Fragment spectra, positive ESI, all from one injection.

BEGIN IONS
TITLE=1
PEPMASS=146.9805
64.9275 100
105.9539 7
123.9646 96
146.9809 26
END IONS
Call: Likely inorganic or metal-containing ion. Estimated probability 0.80. It comes off at 6.5 min. CE 57.

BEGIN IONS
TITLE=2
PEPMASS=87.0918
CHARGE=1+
59.0607 5 C2H7N2+ (loss of C2H4)
70.0653 48 C4H8N+ (loss of NH3)
87.0918 100 C4H11N2+ (precursor)
END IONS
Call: Tentatively Piperazine, C1CNCCN1 (C4H10N2, [M+H]+). Estimated probability 0.69. It comes off at 6.5 min. CE 57.
Ranked candidates for C4H10N2 [M+H]+: Piperazine, C1CNCCN1 (0.69); pyrrolidin-3-amine, NC1CCNC1 (0.04); something else (0.27)

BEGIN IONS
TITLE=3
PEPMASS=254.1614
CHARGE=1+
70.0653 40 C4H8N+ (loss of C7H12N4O2)
98.0602 14 C5H8NO+ (loss of C6H12N4O)
122.0965 3 C8H12N+ (loss of C3H8N4O2)
125.0712 12 C6H9N2O+ (loss of C5H11N3O)
167.1181 12 C9H15N2O+ (loss of C2H5N3O)
194.1290 4 C10H16N3O+ (loss of CH4N2O)
195.1131 65 C10H15N2O2+ (loss of CH5N3)
237.1352 3 C11H17N4O2+ (loss of NH3)
254.1615 100 C11H20N5O2+ (precursor)
END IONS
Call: Tentatively Verpacamide A, NC(N)=NCCCC1NC(=O)C2CCCN2C1=O or a related isomer (C11H19N5O2, [M+H]+). Likely class: Carboxylic acids and derivatives. Estimated probability 0.68. It comes off at 6.6 min. CE 57.
Ranked candidates for C11H19N5O2 [M+H]+: Verpacamide A, NC(N)=NCCCC1NC(=O)C2CCCN2C1=O (0.68); something else (0.32)

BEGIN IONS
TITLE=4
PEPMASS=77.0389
50.0155 26 C4H2+•
51.0233 100 C4H3+ (loss of C2H2)
53.0025 3
53.0389 26
77.0387 35 C6H5+ (precursor)
END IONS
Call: The ion is C6H5+. Possibly formed in the source. Estimated probability 0.91. It comes off at 6.6 min. CE 57.

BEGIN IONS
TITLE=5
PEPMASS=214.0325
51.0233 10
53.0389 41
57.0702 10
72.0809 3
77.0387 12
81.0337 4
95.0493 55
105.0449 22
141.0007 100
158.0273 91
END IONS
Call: No formula scored well. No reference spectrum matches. The spectrum may be mixed. It comes off at 6.6 min. CE 57.

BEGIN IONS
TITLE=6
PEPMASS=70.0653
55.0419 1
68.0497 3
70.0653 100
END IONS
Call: The ion is C4H8N+. Possibly formed in the source. It comes off at 6.6 min. CE 57.

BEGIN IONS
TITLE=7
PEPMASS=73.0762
56.0498 15 C3H6N+ (loss of NH3)
56.0579 9
56.4701 2
73.0761 100 C3H9N2+ (precursor)
END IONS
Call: Ion C3H9N2+, likely [M+H]+ of C3H8N2; structure open. A better scan would help confirm this. Estimated probability 0.91. It comes off at 6.6 min. CE 57.

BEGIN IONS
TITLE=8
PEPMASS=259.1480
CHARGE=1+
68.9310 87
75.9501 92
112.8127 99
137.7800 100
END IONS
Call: Likely inorganic or metal-containing ion. A better scan would help confirm this. Estimated probability 0.78. It comes off at 6.7 min. CE 57.

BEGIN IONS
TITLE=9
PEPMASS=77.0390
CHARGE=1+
50.0154 28 C4H2+•
51.0233 100 C4H3+ (loss of C2H2)
53.0389 27
77.0387 36 C6H5+ (precursor)
END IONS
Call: The ion is C6H5+. Possibly formed in the source. Estimated probability 0.91. It comes off at 6.7 min. CE 57.

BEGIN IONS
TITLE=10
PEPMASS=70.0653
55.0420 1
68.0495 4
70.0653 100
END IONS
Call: The ion is C4H8N+. It comes off at 6.7 min. CE 57.

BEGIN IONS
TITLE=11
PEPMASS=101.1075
56.0498 10 C3H6N+ (loss of C2H7N)
58.0291 6
59.0606 6 C2H7N2+ (loss of C3H6)
73.0760 4 C3H9N2+ (loss of C2H4)
101.1074 100 C5H13N2+ (precursor)
END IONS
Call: Ion C5H13N2+, likely [M+H]+ of C5H12N2; structure open. Likely class: Organonitrogen compounds. Estimated probability 0.75. It comes off at 6.7 min. CE 57.

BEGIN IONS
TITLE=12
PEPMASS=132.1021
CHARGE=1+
69.0701 5 C5H9+ (loss of CH5NO2)
86.0965 100 C5H12N+ (loss of CH2O2)
90.9035 16
END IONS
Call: Tentatively Leucine, CC(C)CC(N)C(=O)O or a related isomer (C6H13NO2, [M+H]+). Likely class: Carboxylic acids and derivatives. Estimated probability 0.54. It comes off at 6.7 min. CE 57.
Ranked candidates for C6H13NO2 [M+H]+: Leucine, CC(C)CC(N)C(=O)O (0.54); Isoleucine, CCC(C)C(N)C(=O)O (0.09); something else (0.37)

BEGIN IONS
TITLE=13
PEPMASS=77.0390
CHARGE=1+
50.0155 26 C4H2+•
51.0233 100 C4H3+ (loss of C2H2)
53.0025 3
53.0389 26
77.0387 35 C6H5+ (precursor)
END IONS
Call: Tentatively Phenol, Oc1ccccc1 (C6H6O, [M+H-H2O]+). Estimated probability 0.67. It comes off at 6.8 min. CE 57.
Ranked candidates for C6H6O [M+H-H2O]+: Phenol, Oc1ccccc1 (0.67); something else (0.33)

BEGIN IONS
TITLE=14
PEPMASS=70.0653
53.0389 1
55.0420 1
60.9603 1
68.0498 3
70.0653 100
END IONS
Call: The ion is C4H8N+. It comes off at 6.8 min. CE 57.

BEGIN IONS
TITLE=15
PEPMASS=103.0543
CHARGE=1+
50.0155 1
51.0233 7 C4H3+ (loss of C4H4)
53.0389 22 C4H5+ (loss of C4H2)
62.9293 1
77.0387 7 C6H5+ (loss of C2H2)
81.0335 2
95.0493 33
103.0544 100 C8H7+ (precursor)
END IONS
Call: The ion is C8H7+. Possibly formed in the source. Estimated probability 1.00. It comes off at 6.8 min. CE 57.

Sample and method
Organism listed for the study: Eggerthella lenta
Instrument: Thermo Q Exactive HF hybrid Orbitrap
Run details: material: Bacterial culture supernatant; arg group: HR; sample: HR_c_TP3i_2; time: 44; time point: TP3; chromatography: HILIC; ACQUITY UPLC BEH Amide (150 x 2.1mm,1.7um)
Project: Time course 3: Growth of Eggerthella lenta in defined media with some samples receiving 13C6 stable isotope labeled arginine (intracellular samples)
